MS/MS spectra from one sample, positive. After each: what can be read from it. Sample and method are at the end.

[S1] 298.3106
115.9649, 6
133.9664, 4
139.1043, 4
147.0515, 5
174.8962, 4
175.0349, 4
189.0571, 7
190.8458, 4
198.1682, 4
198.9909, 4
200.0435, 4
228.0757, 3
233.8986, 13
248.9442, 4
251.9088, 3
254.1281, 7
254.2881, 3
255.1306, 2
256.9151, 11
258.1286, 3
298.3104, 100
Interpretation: Tentative composition C19H40NO+. RT = 11.1 min

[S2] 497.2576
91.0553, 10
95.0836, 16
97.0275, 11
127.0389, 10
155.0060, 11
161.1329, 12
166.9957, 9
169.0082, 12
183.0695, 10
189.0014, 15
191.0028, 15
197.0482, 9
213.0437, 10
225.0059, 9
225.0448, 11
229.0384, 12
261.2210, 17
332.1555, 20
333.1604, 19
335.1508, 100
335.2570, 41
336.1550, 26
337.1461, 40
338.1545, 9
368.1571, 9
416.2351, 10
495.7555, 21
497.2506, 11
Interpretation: Low-mass fragments fit 161.1329 C12H17+, 91.0553 C7H7+. RT = 11.2 min

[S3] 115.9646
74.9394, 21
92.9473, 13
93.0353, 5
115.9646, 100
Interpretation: Likely inorganic or metal-containing ion. This scan alone may not settle the call. Estimated probability 0.75. RT = 10.8 min

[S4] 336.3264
83.0840, 11
93.0702, 15 C7H9+
109.0988, 44
114.0903, 19 C6H12NO+
121.1009, 13 C9H13+
123.1265, 16
133.1027, 10 C10H13+
137.1332, 23 C10H17+
139.1100, 11
139.1488, 20 C10H19+
140.1066, 11 C8H14NO+
147.1143, 19
151.1142, 12
161.1337, 18 C12H17+
184.1667, 11
195.1723, 11
215.0732, 9
218.8799, 11
221.1802, 13
227.2162, 9
280.1968, 12
290.0156, 13
290.8939, 9
301.2874, 30 C22H37+
308.2825, 11
318.2430, 9
319.2997, 100 C22H39O+
336.3271, 68 C22H42NO+ precursor
Interpretation: Tentative composition C22H42NO+. Estimated probability 0.60. RT = 10.7 min

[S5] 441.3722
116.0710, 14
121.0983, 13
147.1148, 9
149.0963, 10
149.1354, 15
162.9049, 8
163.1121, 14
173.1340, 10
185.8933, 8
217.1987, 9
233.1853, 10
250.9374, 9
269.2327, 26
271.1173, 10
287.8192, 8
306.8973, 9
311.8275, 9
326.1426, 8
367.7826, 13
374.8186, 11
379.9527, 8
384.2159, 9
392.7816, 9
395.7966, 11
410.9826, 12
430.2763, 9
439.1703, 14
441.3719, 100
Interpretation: The ion is C30H49O2+. This scan alone may not settle the call. RT = 10.8 min

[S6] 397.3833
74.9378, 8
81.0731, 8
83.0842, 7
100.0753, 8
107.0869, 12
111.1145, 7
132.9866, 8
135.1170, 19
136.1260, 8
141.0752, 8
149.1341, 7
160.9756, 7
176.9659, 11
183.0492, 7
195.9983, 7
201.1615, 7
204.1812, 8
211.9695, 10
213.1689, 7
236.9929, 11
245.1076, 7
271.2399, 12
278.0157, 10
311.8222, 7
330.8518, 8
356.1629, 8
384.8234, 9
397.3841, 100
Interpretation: Tentative composition C29H49+. This scan alone may not settle the call. RT = 11.1 min

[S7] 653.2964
256.8610, 11
337.0597, 12
391.9241, 10
407.2196, 13
422.2466, 12
463.2078, 12 C35H27O+
465.2151, 24
476.2473, 13
477.2225, 13
492.2320, 17
503.2362, 29 C33H31N2O3+
504.2496, 11 C29H34N3O5+
522.9825, 12
551.2487, 12
559.2728, 10
559.6994, 11
560.7349, 11
566.2534, 11 C35H36NO6+
578.2869, 20
579.2680, 16
579.3031, 19 C35H39N4O4+
591.2544, 10 C36H35N2O6+
593.2822, 21 C35H37N4O5+
607.3193, 14
633.5355, 11
635.2778, 20
651.3165, 44
653.2932, 100 C37H41N4O7+ precursor
Interpretation: Tentative composition C37H41N4O7+. This scan alone may not settle the call. Estimated probability 0.73. RT = 10.8 min

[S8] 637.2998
328.7505, 3
406.2080, 3
407.2234, 4
421.2415, 5
422.2433, 5 C25H32N3O3+
444.1995, 4 C31H26NO2+
460.2294, 3 C32H30NO2+
461.2209, 4
473.2356, 5
474.2447, 4 C33H32NO2+
475.2178, 6
476.2245, 4 C32H30NO3+
477.2183, 6
485.2382, 6
486.2466, 4 C34H32NO2+
499.2043, 3
503.2561, 4
504.2478, 3
531.2424, 3 C33H31N4O3+
559.2728, 43 C35H35N4O3+
560.2739, 9
587.2626, 9 C36H35N4O4+
597.4069, 3
619.2957, 27 C37H39N4O5+
620.2908, 9
621.2988, 5
635.2949, 7
637.3043, 100 C37H41N4O6+ precursor
Interpretation: Tentative composition C37H41N4O6+. This scan alone may not settle the call. Estimated probability 0.73. RT = 10.9 min

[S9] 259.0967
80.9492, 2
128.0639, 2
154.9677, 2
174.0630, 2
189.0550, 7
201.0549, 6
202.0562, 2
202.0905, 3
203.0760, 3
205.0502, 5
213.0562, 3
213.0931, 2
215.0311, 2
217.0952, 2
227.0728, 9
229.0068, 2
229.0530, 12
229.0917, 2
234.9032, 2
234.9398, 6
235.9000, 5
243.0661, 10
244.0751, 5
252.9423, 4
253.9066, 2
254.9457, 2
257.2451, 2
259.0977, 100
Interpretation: The ion is C15H15O4+. RT = 10.7 min

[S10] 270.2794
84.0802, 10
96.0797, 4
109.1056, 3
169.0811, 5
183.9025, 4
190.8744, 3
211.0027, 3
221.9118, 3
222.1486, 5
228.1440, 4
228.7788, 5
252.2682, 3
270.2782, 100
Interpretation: Tentative composition C17H36NO+. RT = 11.0 min

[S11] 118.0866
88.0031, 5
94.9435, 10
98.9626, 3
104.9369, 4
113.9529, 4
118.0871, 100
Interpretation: Tentative composition C5H12NO2+. RT = 10.8 min

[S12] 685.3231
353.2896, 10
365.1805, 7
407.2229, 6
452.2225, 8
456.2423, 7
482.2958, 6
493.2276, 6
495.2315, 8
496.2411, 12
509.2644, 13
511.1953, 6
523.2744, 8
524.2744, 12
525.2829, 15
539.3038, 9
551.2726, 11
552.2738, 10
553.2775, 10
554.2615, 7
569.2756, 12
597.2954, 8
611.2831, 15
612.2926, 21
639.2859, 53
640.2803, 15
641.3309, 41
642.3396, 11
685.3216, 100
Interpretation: Neutral losses: CO2 to 641.3309, C2H6O to 639.2859, C6H10O5 to 523.2744. RT = 11.1 min

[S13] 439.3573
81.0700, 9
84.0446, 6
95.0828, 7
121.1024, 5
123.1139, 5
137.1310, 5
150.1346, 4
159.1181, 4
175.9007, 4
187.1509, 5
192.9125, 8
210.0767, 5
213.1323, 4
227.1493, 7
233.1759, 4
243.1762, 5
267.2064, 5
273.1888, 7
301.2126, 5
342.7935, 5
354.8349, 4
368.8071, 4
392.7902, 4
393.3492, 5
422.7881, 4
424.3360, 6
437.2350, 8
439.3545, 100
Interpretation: Tentative composition C30H47O2+. RT = 11.1 min

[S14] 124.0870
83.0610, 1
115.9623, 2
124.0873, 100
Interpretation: Tentative composition C6H10N3+. RT = 11.0 min

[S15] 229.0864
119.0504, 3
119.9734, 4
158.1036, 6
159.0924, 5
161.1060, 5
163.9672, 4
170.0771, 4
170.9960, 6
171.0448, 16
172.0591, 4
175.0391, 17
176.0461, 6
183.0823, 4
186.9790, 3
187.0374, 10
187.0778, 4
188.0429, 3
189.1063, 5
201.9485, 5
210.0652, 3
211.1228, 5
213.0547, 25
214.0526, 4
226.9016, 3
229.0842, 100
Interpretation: The ion is C14H13O3+. RT = 10.8 min

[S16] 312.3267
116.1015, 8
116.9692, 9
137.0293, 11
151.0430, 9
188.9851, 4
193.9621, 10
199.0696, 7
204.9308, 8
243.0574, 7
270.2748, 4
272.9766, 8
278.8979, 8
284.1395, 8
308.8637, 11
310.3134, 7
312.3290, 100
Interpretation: Tentative composition C20H42NO+. This scan alone may not settle the call. RT = 10.9 min

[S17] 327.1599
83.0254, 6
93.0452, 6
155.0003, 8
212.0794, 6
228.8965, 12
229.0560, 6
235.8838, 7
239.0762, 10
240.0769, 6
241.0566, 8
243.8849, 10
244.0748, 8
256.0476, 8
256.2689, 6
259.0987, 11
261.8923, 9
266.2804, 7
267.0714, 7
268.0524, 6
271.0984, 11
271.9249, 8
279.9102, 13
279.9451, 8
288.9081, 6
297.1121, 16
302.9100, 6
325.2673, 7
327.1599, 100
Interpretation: Tentative composition C20H23O4+. RT = 10.7 min

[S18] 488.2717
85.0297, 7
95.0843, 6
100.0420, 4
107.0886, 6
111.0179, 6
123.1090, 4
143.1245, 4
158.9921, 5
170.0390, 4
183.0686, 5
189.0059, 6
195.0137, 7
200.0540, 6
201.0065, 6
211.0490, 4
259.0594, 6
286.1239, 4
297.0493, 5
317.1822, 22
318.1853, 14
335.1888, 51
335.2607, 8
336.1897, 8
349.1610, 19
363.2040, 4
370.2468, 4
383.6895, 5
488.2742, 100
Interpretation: Low-mass fragments fit 111.0179 C4H3N2O2+, 85.0297 C4H5O2+. RT = 11.2 min

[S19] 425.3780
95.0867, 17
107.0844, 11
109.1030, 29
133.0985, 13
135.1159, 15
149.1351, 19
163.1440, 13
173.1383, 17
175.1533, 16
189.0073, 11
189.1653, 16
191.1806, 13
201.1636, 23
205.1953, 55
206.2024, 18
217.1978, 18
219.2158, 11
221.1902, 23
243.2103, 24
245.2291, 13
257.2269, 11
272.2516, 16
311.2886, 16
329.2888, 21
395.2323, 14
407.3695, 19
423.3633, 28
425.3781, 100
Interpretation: The ion is C30H49O+. RT = 11.0 min

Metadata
Organism: Citrus sinensis
Acquired on: maXis 4G
Preparation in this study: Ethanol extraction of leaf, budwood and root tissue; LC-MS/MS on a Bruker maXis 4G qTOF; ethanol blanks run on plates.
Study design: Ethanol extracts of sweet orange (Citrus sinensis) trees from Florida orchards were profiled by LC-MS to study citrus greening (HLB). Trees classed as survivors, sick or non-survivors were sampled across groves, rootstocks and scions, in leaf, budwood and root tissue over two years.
This injection: strain: Hamlin scion; genotype: rootstock Swingle; extract: ethanol; material: Leaf; disease rating: 3.5; setting: orchard grove
Project: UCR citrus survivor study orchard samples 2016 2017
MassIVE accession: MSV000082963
